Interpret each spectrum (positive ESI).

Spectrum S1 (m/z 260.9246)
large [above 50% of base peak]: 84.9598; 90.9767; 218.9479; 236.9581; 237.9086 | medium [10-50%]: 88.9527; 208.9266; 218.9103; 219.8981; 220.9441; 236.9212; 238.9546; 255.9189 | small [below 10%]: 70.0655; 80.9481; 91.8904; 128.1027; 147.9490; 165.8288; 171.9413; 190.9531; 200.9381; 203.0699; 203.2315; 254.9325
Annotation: Likely inorganic or metal-containing ion. (p = 0.65). RT = 12 s

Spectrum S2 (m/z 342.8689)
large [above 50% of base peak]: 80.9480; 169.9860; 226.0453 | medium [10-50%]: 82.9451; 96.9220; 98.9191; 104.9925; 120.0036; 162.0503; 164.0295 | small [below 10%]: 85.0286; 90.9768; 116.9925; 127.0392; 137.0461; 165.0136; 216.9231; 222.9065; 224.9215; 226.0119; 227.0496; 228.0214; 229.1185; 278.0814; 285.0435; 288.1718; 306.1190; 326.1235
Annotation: Low-mass fragments fit 137.0461 C5H5N4O+, 127.0392 C6H7O3+, 85.0286 C4H5O2+. RT = 15 s

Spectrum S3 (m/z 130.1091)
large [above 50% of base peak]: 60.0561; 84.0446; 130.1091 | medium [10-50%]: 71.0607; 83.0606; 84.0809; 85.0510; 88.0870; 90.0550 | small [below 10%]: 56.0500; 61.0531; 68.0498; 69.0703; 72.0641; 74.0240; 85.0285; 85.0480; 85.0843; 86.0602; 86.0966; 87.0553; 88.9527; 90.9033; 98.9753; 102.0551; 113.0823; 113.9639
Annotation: The ion is C4H12N5+. This scan alone may not settle the call. RT = 17 s

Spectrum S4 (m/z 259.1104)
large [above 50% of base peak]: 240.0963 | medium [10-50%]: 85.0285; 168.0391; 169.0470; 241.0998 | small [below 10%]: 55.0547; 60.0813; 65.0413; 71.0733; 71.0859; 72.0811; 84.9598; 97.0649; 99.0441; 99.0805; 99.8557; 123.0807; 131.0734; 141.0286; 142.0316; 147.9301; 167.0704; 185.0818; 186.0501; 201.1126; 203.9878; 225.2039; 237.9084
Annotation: Low-mass fragments fit 85.0285 C4H5O2+, 72.0811 C4H10N+, 60.0813 C3H10N+. Possible markers: 85.0285 (the acylcarnitine marker). RT = 160 s

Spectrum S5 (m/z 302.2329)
large [above 50% of base peak]: 85.0285 [C4H5O2+]; 302.2329 [precursor] | medium [10-50%]: 60.0813 [C3H10N+]; 90.9767; 97.0650 [C6H9O+]; 201.0553 | small [below 10%]: 56.0494 [C3H6N+]; 66.0023; 71.0858 [C5H11+]; 86.0318; 89.9499; 94.0051; 110.8422; 112.0760 [C6H10NO+ (loss of C10H22O3)]; 123.0809 [C8H11O+ (loss of C8H21NO3)]; 143.0465; 144.1026 [C7H14NO2+ (loss of C9H18O2)]; 160.9411; 162.0031; 167.0702; 266.7061
Annotation: Likely the lipid CAR 9:0 (C16H31NO4, [M+H]+). (p = 0.71). RT = 214 s

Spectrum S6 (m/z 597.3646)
large [above 50% of base peak]: 180.1022 [C10H14NO2+] | medium [10-50%]: 181.1058; 305.1854 [C17H25N2O3+] | small [below 10%]: 59.9976; 61.0171; 75.9372; 86.8938; 106.0661 [C7H8N+]; 123.8782; 143.9020; 175.9613; 243.1332; 410.7711; 415.1949; 423.7922; 496.3545 [C30H46N3O3+ (loss of C3H3NO3)]; 508.6839; 516.2327; 590.8351
Annotation: Tentatively Stercobilinogen, CCC1C(=O)NC(Cc2[nH]c(Cc3[nH]c(CC4NC(=O)C(C)C4CC)c(C)c3CCC(=O)O)c(CCC(=O)O)c2C)C1C (C33H48N4O6, [M+H]+). (p = 0.64). RT = 268 s.
Chance of each structure for C33H48N4O6 [M+H]+: Stercobilinogen, CCC1C(=O)NC(Cc2[nH]c(Cc3[nH]c(CC4NC(=O)C(C)C4CC)c(C)c3CCC(=O)O)c(CCC(=O)O)c2C)C1C 0.64 | something else 0.36

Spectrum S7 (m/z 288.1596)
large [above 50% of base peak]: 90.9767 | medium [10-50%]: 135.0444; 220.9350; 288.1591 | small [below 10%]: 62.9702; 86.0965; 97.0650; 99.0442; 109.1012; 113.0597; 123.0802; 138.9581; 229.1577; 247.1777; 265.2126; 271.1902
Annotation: The ion is C17H22NO3+. Much of the strong signal is not assigned to this ion. RT = 273 s

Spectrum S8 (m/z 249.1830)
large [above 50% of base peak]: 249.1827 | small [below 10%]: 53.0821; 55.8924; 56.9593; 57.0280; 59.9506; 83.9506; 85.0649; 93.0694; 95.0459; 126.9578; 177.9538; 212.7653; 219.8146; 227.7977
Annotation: The ion is C14H26NaO2+. This ion alone may not settle the call. RT = 289 s

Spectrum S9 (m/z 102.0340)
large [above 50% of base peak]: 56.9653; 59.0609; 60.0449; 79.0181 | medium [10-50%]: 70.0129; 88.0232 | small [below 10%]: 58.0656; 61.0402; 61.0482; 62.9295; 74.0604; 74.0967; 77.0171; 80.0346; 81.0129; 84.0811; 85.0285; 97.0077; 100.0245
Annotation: Unassigned. RT = 293 s

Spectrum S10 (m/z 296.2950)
large [above 50% of base peak]: 296.2950 [precursor] | medium [10-50%]: 57.0703 [C4H9+]; 58.0292 [C2H4NO+]; 69.0702 [C5H9+]; 71.0858 [C5H11+]; 80.9479; 82.9450; 83.0856 [C6H11+]; 90.9766; 95.0853 [C7H11+]; 97.1012 [C7H13+ (loss of C12H25NO)]; 100.0757 [C5H10NO+ (loss of C14H28)]; 114.0914 [C6H12NO+ (loss of C13H26)]; 116.0530; 128.1074 [C7H14NO+ (loss of C12H24)]; 254.2840 [C17H36N+ (loss of C2H2O)] | small [below 10%]: 85.1013 [C6H13+]; 88.0217; 111.1169 [C8H15+ (loss of C11H23NO)]; 121.1014 [C9H13+ (loss of C10H25NO)]; 123.1172 [C9H15+ (loss of C10H23NO)]; 140.9268; 189.7808; 195.1924; 217.1162; 251.8012; 265.2532 [C18H33O+ (loss of CH5N)]
Annotation: The ion is C19H38NO+. This scan alone may not settle the call. (p = 0.95). RT = 407 s
